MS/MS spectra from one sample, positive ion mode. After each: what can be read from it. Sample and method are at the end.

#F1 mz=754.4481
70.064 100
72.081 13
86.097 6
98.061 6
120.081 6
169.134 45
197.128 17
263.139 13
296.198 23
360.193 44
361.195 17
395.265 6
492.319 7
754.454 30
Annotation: Fragments with one fitting formula: 169.134 C9H17N2O+, 120.081 C8H10N+, 86.097 C5H12N+, 72.081 C4H10N+, 70.064 C4H8N+. Possible markers: 70.064 (proline immonium). tR 593 s.

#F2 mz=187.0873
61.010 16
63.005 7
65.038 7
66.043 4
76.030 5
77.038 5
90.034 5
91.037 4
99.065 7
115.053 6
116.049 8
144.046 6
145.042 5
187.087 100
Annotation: Ion formula probably C11H11N2O+. This scan alone may not settle the call. tR 596 s.

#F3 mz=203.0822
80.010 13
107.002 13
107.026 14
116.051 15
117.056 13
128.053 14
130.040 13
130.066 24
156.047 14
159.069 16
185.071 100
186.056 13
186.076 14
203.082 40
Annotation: Tentatively Vasicinone, O=c1c2ccccc2nc2n1CCC2O (C11H10N2O2, [M+H]+). Estimated probability 0.61. tR 597 s.
Possible structures for C11H10N2O2 [M+H]+ (probability): 0.61 Vasicinone, O=c1c2ccccc2nc2n1CCC2O; 0.39 not listed

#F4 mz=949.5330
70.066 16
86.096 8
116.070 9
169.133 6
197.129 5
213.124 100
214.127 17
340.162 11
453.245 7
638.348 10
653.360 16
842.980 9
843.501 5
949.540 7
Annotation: Fragments with one fitting formula: 116.070 C5H10NO2+, 70.066 C4H8N+. Possible markers: 70.066 (proline immonium). tR 592 s.

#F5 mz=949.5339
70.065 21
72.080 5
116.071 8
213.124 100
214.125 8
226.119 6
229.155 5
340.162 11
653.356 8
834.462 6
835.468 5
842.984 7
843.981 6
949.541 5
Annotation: Fragments with one fitting formula: 116.071 C5H10NO2+, 70.065 C4H8N+. Possible markers: 70.065 (proline immonium). tR 592 s.

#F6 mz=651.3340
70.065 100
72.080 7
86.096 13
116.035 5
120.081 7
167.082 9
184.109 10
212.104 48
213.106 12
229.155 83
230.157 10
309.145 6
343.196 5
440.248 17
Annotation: Fragments with one fitting formula: 167.082 C8H11N2O2+, 120.081 C8H10N+, 86.096 C5H12N+, 72.080 C4H10N+, 70.065 C4H8N+. Possible markers: 70.065 (proline immonium). tR 594 s.

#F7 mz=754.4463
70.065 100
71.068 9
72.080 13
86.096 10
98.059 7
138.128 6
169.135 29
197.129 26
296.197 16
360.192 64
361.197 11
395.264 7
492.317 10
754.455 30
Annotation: Fragments with one fitting formula: 138.128 C9H16N+, 72.080 C4H10N+, 70.065 C4H8N+. Possible markers: 70.065 (proline immonium). tR 592 s.

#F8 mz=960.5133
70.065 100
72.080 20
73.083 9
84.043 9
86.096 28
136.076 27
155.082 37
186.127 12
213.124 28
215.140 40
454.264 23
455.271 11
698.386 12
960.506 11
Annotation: Fragments with one fitting formula: 136.076 C8H10NO+, 86.096 C5H12N+, 70.065 C4H8N+. Possible markers: 136.076 (tyrosine immonium), 86.096 (leucine or isoleucine immonium), 70.065 (proline immonium). tR 594 s.

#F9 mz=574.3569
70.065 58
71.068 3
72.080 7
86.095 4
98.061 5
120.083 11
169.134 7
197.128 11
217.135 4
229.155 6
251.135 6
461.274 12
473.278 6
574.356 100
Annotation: C28H49N5NaO6+; most likely C28H49N5O6 as [M+Na]+. No structure assigned. This ion alone may not settle the call. Estimated probability 0.86. tR 598 s.

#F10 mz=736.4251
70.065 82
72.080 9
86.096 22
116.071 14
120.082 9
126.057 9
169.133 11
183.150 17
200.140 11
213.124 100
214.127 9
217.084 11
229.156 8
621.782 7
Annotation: Fragments with one fitting formula: 120.082 C8H10N+, 116.071 C5H10NO2+, 86.096 C5H12N+, 72.080 C4H10N+, 70.065 C4H8N+. Possible markers: 86.096 (leucine or isoleucine immonium), 70.065 (proline immonium). tR 591 s.

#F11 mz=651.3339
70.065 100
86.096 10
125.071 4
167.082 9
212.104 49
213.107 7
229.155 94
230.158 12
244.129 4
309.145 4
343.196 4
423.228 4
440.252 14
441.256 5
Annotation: Fragments with one fitting formula: 167.082 C8H11N2O2+, 70.065 C4H8N+. Possible markers: 70.065 (proline immonium). tR 595 s.

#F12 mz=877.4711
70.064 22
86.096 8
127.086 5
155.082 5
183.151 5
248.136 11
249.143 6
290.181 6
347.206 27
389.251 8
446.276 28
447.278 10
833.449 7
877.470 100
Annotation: Fragments with one fitting formula: 155.082 C7H11N2O2+, 86.096 C5H12N+, 70.064 C4H8N+. Possible markers: 86.096 (leucine or isoleucine immonium), 70.064 (proline immonium). tR 592 s.

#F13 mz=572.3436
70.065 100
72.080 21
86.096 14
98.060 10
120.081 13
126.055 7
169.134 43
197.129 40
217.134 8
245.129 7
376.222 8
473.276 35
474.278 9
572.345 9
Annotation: [M+H]+ of C30H45N5O6; a weak lead is CC(C)CC(NC(=O)C(Cc1ccccc1)NC(=O)C1CCCN1C(=O)C1CCCN1C(=O)C(N)C(C)C)C(=O)O or something close to it. Likely class: Polypeptides. Estimated probability 0.52. tR 593 s.
Possible structures for C30H45N5O6 [M+H]+ (probability): 0.24 CC(C)CC(NC(=O)C(Cc1ccccc1)NC(=O)C1CCCN1C(=O)C1CCCN1C(=O)C(N)C(C)C)C(=O)O; 0.06 CCC(C)C(NC(=O)C(Cc1ccccc1)NC(=O)C1CCCN1C(=O)C1CCCN1C(=O)C(N)C(C)C)C(=O)O (in silico); 0.70 not listed

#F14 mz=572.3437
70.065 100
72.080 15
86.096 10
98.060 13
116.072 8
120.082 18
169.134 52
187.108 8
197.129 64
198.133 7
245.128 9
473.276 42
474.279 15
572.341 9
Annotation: [M+H]+ of C30H45N5O6; a weak lead is CC(C)CC(NC(=O)C(Cc1ccccc1)NC(=O)C1CCCN1C(=O)C1CCCN1C(=O)C(N)C(C)C)C(=O)O or something close to it. Likely class: Polypeptides. Estimated probability 0.59. tR 592 s.
Possible structures for C30H45N5O6 [M+H]+ (probability): 0.59 CC(C)CC(NC(=O)C(Cc1ccccc1)NC(=O)C1CCCN1C(=O)C1CCCN1C(=O)C(N)C(C)C)C(=O)O; 0.41 not listed

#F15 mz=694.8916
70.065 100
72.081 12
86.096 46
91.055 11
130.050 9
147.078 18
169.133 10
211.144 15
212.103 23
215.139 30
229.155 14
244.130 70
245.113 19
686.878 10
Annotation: Fragments with one fitting formula: 130.050 C5H8NO3+, 91.055 C7H7+, 86.096 C5H12N+, 72.081 C4H10N+, 70.065 C4H8N+. Possible markers: 86.096 (leucine or isoleucine immonium), 70.065 (proline immonium). tR 595 s.

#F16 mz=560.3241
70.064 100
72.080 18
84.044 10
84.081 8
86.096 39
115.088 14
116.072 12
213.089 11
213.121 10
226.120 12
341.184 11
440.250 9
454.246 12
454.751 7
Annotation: Fragments with one fitting formula: 116.072 C5H10NO2+, 84.081 C5H10N+, 84.044 C4H6NO+, 72.080 C4H10N+, 70.064 C4H8N+. Possible markers: 70.064 (proline immonium). tR 600 s.

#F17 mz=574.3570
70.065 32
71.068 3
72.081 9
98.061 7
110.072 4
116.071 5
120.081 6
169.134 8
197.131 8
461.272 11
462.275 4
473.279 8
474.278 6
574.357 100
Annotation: C28H49N5NaO6+; most likely C28H49N5O6 as [M+Na]+. No structure assigned. This ion alone may not settle the call. Estimated probability 0.85. tR 599 s.

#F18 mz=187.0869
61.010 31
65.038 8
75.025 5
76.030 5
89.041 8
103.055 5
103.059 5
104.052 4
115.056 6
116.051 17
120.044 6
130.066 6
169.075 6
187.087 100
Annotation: Ion formula probably C11H11N2O+. tR 594 s.

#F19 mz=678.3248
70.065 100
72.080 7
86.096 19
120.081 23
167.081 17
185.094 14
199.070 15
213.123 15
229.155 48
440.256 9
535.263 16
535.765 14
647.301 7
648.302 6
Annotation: Fragments with one fitting formula: 120.081 C8H10N+, 86.096 C5H12N+, 72.080 C4H10N+, 70.065 C4H8N+. Possible markers: 120.081 (phenylalanine immonium), 86.096 (leucine or isoleucine immonium), 70.065 (proline immonium). tR 597 s.

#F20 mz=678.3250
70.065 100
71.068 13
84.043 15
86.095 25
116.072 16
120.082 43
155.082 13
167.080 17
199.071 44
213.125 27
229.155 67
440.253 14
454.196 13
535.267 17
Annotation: Fragments with one fitting formula: 155.082 C7H11N2O2+, 70.065 C4H8N+. Possible markers: 70.065 (proline immonium). tR 595 s.

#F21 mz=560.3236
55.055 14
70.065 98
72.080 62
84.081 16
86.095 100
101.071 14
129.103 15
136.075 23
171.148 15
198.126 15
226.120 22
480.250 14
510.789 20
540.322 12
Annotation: Fragments with one fitting formula: 129.103 C6H13N2O+, 101.071 C4H9N2O+, 84.081 C5H10N+, 72.080 C4H10N+, 70.065 C4H8N+. Possible markers: 84.081 (lysine or pipecolate immonium), 70.065 (proline immonium). tR 600 s.

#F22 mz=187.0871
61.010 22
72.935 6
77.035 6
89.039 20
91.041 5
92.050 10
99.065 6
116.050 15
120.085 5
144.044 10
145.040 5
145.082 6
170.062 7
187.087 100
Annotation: Ion formula probably C11H11N2O+. tR 595 s.

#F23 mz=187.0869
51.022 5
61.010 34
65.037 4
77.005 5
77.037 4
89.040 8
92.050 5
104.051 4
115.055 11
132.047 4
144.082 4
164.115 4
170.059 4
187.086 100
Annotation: Ion formula probably C11H11N2O+. tR 591 s.

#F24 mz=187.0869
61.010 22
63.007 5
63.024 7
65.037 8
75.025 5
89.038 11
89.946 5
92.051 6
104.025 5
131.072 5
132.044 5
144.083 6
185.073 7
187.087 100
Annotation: Ion formula probably C11H11N2O+. tR 593 s.

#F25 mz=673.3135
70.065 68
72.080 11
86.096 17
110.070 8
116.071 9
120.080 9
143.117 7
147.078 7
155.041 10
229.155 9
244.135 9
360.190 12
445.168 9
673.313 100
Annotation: Fragments with one fitting formula: 116.071 C5H10NO2+, 86.096 C5H12N+, 72.080 C4H10N+, 70.065 C4H8N+. Possible markers: 86.096 (leucine or isoleucine immonium), 70.065 (proline immonium). tR 596 s.

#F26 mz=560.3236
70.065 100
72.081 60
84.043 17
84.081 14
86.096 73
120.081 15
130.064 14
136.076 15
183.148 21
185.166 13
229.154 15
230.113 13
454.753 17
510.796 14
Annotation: Fragments with one fitting formula: 136.076 C8H10NO+, 120.081 C8H10N+, 86.096 C5H12N+, 72.081 C4H10N+, 70.065 C4H8N+. Possible markers: 136.076 (tyrosine immonium), 86.096 (leucine or isoleucine immonium), 70.065 (proline immonium). tR 598 s.

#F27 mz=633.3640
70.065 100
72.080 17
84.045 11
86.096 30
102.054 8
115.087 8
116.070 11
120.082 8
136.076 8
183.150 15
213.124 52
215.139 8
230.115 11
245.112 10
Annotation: Fragments with one fitting formula: 115.087 C5H11N2O+, 86.096 C5H12N+, 84.045 C4H6NO+, 72.080 C4H10N+, 70.065 C4H8N+. Possible markers: 86.096 (leucine or isoleucine immonium), 70.065 (proline immonium). tR 596 s.

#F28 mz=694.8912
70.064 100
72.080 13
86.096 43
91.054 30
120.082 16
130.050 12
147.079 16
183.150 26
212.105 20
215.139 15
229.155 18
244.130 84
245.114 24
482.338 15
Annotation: Fragments with one fitting formula: 130.050 C5H8NO3+, 91.054 C7H7+, 86.096 C5H12N+. Possible markers: 91.054 (benzyl or tropylium), 86.096 (leucine or isoleucine immonium). tR 595 s.

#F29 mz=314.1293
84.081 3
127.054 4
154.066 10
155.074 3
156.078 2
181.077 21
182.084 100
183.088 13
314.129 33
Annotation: Tentatively 3-(9H-pyrido[3,4-b]indol-1-ylmethyl)-1,3-dihydroindol-2-one, O=C1Nc2ccccc2C1Cc1nccc2c1[nH]c1ccccc12 (C20H15N3O, [M+H]+). Estimated probability 0.65. tR 593 s.
Possible structures for C20H15N3O [M+H]+ (probability): 0.65 3-(9H-pyrido[3,4-b]indol-1-ylmethyl)-1,3-dihydroindol-2-one, O=C1Nc2ccccc2C1Cc1nccc2c1[nH]c1ccccc12; 0.35 not listed

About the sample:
Source: Pseudomonas aeruginosa
Mass spectrometer: timsTOF Pro
Extract: methanol
Method: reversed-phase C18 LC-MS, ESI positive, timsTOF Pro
Time: grown to OD600 about 2
Strain: isolate F1864
Material: bacterial cell pellet
Medium: LB medium
Dataset: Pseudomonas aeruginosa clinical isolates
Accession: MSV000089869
